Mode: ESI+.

dict(spectrum_id=1, prec_mz=377.1437, charge_state="1+", mz_values=[70.0651, 86.0962, 91.0659, 100.0806, 136.1573, 159.0906, 171.0781, 175.0867, 183.0918, 185.0952, 186.1026, 199.0729, 213.0891, 214.0977, 228.0882, 229.0965, 239.0810, 243.0862, 244.0940, 256.0952, 257.1028, 300.0970, 329.3316, 351.2805, 360.1187, 377.1427], intensity_values=[12, 18, 7, 3, 3, 3, 7, 12, 9, 4, 34, 6, 11, 18, 8, 19, 5, 15, 23, 13, 100, 11, 4, 3, 36, 38], assignment=["C4H8N+", "C5H12N+", "", "", "", "", "", "C10H11N2O+", "C12H11N2+", "C13H13O+", "C11H12N3+", "", "C12H11N3O+•", "C12H12N3O+", "", "C13H13N2O2+", "C14H11N2O2+", "C11H15O6+", "C11H16O6+•", "C13H12N4O2+•", "C13H13N4O2+", "C15H14N3O4+ (loss of C2H7NO2)", "", "", "C17H18N3O6+ (loss of NH3)", "precursor"])
-> [M+H]+ of C17H20N4O6; best candidate, uncertain: Riboflavin, Cc1cc2nc3c(=O)[nH]c(=O)nc-3n(CC(O)C(O)C(O)CO)c2cc1C. (p = 0.59). RT = 262 s.
Structure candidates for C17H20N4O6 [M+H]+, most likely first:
Riboflavin, Cc1cc2nc3c(=O)[nH]c(=O)nc-3n(CC(O)C(O)C(O)CO)c2cc1C (0.59)
Cc1cc(CC(O)C(O)C(O)CO)c2nc3[nH]c(=O)[nH]c(=O)c3nc2c1C (0.08)
not listed (0.33)

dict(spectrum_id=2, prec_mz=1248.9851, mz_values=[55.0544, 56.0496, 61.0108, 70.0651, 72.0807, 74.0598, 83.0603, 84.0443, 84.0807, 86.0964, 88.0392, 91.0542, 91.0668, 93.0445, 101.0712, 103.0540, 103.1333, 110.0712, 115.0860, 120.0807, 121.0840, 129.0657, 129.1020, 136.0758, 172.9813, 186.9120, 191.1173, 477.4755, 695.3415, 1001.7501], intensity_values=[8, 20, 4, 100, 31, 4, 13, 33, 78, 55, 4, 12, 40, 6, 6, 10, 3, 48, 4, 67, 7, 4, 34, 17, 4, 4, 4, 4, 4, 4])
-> By mass alone: 136.0758 C8H10NO+, 129.1020 C6H13N2O+, 120.0807 C8H10N+, 110.0712 C5H8N3+, 103.0540 C8H7+, 101.0712 C4H9N2O+, 93.0445 C5H5N2+, 91.0542 C7H7+, 86.0964 C5H12N+, 84.0807 C5H10N+, 84.0443 C4H6NO+, 83.0603 C4H7N2+, 72.0807 C4H10N+, 70.0651 C4H8N+, 56.0496 C3H6N+, 55.0544 C4H7+. Commonly read as 136.0758 (tyrosine immonium), 120.0807 (phenylalanine immonium), 110.0712 (histidine immonium), though other structures fit. RT = 292 s

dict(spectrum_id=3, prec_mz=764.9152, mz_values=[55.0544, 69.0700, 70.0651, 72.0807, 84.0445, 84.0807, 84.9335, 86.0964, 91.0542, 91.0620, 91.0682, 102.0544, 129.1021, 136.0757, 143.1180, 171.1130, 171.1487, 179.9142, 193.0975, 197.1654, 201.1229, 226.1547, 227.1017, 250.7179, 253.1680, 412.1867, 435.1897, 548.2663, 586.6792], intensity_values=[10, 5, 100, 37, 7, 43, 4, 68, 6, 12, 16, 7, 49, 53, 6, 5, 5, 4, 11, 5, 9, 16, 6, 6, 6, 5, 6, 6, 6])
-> By mass alone: 171.1130 C8H15N2O2+, 143.1180 C7H15N2O+, 136.0757 C8H10NO+, 129.1021 C6H13N2O+, 102.0544 C4H8NO2+, 91.0542 C7H7+, 86.0964 C5H12N+, 84.0807 C5H10N+, 84.0445 C4H6NO+, 72.0807 C4H10N+, 70.0651 C4H8N+, 69.0700 C5H9+, 55.0544 C4H7+. Commonly read as 136.0757 (tyrosine immonium), 86.0964 (leucine or isoleucine immonium), 84.0807 (lysine or pipecolate immonium), though other structures fit. RT = 268 s

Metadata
Organism: Mus musculus
Acquired on: Q Exactive
Material: kidney
Genotype: wild type
Extract: 70% methanol
Data set: BAAT knockout mouse metabolome
MassIVE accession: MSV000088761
